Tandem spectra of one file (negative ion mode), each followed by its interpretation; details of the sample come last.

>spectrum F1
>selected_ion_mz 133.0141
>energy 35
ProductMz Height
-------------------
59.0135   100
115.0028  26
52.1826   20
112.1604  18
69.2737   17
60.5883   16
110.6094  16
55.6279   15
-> Composition C4H5O5-; not identified further. Confidence 0.99. The spectrum may be mixed. Retention 708 s.
Peaks:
  59.0135 C2H3O2- (loss of C2H2O3)
  115.0028 C4H3O4- (loss of H2O)

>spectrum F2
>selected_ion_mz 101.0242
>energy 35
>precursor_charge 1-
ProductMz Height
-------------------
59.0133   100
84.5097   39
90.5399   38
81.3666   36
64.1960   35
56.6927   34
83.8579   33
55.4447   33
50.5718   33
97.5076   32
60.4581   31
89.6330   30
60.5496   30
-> Composition C4H5O3-; not identified further. This scan alone may not settle the call. Some main peaks are unassigned, so the spectrum may be mixed. Retention 711 s.

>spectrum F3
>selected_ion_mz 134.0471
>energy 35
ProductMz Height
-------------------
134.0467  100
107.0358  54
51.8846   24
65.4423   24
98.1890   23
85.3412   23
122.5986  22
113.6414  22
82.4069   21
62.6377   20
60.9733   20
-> Ion formula probably C5H4N5-. This scan alone may not settle the call. Some main peaks are unassigned, so the spectrum may be mixed. Retention 708 s.

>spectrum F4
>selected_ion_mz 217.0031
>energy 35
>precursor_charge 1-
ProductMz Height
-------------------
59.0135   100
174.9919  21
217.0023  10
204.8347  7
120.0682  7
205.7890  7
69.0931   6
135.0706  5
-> Mass differences fit C2H2O to 174.9919. Retention 711 s.

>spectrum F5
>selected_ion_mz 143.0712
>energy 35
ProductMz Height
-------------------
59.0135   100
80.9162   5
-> C7H11O3-; most likely C7H12O3 as [M-H]-. No structure assigned. Confidence 0.70. The spectrum may be mixed. Retention 712 s.
Peaks:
  59.0135 C2H3O2- (loss of C5H8O)

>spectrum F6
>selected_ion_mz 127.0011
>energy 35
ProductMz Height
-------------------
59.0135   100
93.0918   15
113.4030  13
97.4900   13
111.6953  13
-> C3H4NaO4-; most likely C3H6O4 as [M+Na-2H]-. No structure assigned. Another ion of the same compound would help confirm this. Confidence 0.84. Retention 712 s.
Peaks:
  59.0135 C2H3O2- (loss of CHNaO2)

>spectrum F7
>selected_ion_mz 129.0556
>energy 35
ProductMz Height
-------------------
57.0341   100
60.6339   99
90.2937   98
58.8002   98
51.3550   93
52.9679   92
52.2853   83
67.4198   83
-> Composition C6H9O3-; not identified further. This scan alone may not settle the call. Some main peaks are unassigned, so the spectrum may be mixed. Retention 713 s.

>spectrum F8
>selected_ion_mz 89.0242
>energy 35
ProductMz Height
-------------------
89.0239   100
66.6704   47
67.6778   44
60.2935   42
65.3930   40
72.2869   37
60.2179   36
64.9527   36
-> Composition C3H5O3-; not identified further. May be an in-source fragment. Some main peaks are unassigned, so the spectrum may be mixed. Retention 710 s.

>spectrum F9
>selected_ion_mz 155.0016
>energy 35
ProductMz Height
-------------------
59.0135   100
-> Ion formula probably C3H7O5S-. The call may need more than this one scan. Confidence 0.78. Retention 714 s.
Candidates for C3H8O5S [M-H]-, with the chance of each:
  LLQ, O=S(=O)(O)CC(O)CO: 45%
  2,2-dihydroxypropane-1-sulfonic acid, CC(O)(O)CS(=O)(=O)O: 3%
  something else: 52%
Peaks:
  59.0135 C2H3O2- (loss of CH4O3S)

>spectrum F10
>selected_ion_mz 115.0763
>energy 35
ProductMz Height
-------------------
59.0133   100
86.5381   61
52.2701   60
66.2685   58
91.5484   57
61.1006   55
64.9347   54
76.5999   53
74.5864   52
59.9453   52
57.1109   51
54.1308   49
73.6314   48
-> Ion formula probably C6H11O2-. Some main peaks are unassigned, so the spectrum may be mixed. The spectrum may be mixed. Retention 712 s.

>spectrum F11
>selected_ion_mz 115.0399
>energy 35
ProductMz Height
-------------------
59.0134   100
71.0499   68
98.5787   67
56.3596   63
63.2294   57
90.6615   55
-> C5H7O3-; most likely C5H8O3 as [M-H]-. No structure assigned. Some main peaks are unassigned, so the spectrum may be mixed. The spectrum may be mixed. Retention 707 s.

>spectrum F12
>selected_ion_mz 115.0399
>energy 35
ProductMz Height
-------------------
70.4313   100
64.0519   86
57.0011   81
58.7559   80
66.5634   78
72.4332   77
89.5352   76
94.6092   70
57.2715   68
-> Ion formula probably C5H7O3-. This scan alone may not settle the call. Some main peaks are unassigned, so the spectrum may be mixed. The spectrum may be mixed. Retention 712 s.

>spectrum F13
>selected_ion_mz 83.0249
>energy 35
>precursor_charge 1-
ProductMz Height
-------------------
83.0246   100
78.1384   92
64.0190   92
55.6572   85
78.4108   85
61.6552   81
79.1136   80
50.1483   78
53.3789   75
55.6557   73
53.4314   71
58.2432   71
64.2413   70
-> Ion formula probably C3H3N2O-. This scan alone may not settle the call. Some main peaks are unassigned, so the spectrum may be mixed. Retention 711 s.

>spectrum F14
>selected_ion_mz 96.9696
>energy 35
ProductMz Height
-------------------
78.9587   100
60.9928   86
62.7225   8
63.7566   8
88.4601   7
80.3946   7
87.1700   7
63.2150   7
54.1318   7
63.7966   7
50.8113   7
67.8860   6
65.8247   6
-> CH2ClO3-; most likely CH3ClO3 as [M-H]-. No structure assigned. This scan alone may not settle the call. Confidence 0.79. Retention 709 s.
Candidates, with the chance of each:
  chloromethanetriol, OC(O)(O)Cl as [M-H]-: 28%
  Carbonic acid, O=C(O)O as [M+Cl]-: 9%
  something else: 63%
Peaks:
  60.9928 CHO3- (loss of HCl)
  78.9587 CClO2- (loss of H2O)

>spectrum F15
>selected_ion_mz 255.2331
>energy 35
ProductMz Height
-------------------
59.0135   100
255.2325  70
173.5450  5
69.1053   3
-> C16H31O2-; most likely C16H32O2 as [M-H]-. No structure assigned. This scan alone may not settle the call. Confidence 0.75. Retention 714 s.
Candidates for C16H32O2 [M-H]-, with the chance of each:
  Tetradecyl acetate, CCCCCCCCCCCCCCOC(C)=O: 12%
  tetradecan-2-yl acetate, CCCCCCCCCCCCC(C)OC(C)=O: 4%
  something else: 84%
Peaks:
  59.0135 C2H3O2-
  255.2325 C16H31O2- (precursor)

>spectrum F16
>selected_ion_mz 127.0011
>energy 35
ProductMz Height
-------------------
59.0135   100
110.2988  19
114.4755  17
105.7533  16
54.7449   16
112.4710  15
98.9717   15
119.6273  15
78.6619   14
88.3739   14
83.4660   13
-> Ion formula probably C3H4NaO4-. Another ion of the same compound would help confirm this. Some main peaks are unassigned, so the spectrum may be mixed. Retention 707 s.

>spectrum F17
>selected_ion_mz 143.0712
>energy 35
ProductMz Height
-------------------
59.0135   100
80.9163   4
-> C7H11O3-; most likely C7H12O3 as [M-H]-. No structure assigned. Confidence 0.70. The spectrum may be mixed. Retention 707 s.
Peaks:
  59.0135 C2H3O2- (loss of C5H8O)

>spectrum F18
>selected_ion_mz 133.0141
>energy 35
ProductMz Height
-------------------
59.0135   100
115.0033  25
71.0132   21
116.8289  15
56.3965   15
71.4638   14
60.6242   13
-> Composition C4H5O5-; not identified further. Confidence 1.00. The spectrum may be mixed. Retention 713 s.
Peaks:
  59.0135 C2H3O2- (loss of C2H2O3)
  71.0132 C3H3O2- (loss of CH2O3)
  115.0033 C4H3O4- (loss of H2O)

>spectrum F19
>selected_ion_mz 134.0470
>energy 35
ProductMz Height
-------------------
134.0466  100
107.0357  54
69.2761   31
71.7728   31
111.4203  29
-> Composition C5H4N5-; not identified further. This scan alone may not settle the call. Retention 713 s.

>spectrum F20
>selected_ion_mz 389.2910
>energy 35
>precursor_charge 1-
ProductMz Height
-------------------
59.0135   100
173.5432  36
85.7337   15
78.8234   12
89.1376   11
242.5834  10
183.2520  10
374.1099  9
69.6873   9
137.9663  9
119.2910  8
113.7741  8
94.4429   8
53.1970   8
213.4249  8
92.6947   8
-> Composition C21H41O6-; not identified further. Confidence 0.98. Retention 713 s.
Peaks:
  59.0135 C2H3O2-

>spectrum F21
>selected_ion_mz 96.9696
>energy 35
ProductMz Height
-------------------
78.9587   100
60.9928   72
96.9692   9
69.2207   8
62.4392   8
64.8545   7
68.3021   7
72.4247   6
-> CH2ClO3-; most likely CH3ClO3 as [M-H]-. No structure assigned. This scan alone may not settle the call. Confidence 0.76. Retention 714 s.
Candidates, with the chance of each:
  chloromethanetriol, OC(O)(O)Cl as [M-H]-: 25%
  Carbonic acid, O=C(O)O as [M+Cl]-: 4%
  something else: 71%
Peaks:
  60.9928 CHO3- (loss of HCl)
  78.9587 CClO2- (loss of H2O)
  96.9692 CH2ClO3- (precursor)

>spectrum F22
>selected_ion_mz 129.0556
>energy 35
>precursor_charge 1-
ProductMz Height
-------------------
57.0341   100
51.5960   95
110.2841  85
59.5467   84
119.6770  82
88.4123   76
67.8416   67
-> Composition C6H9O3-; not identified further. This scan alone may not settle the call. Some main peaks are unassigned, so the spectrum may be mixed. Retention 707 s.

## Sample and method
Organism or sample type: Vibrio cholerae
Instrument: Thermo Fusion Orbitrap
Run details: method: hilic neg; material: bacterial cells; strain: N16961 background; factor: mutanat; sample source: Bacterial origin
Data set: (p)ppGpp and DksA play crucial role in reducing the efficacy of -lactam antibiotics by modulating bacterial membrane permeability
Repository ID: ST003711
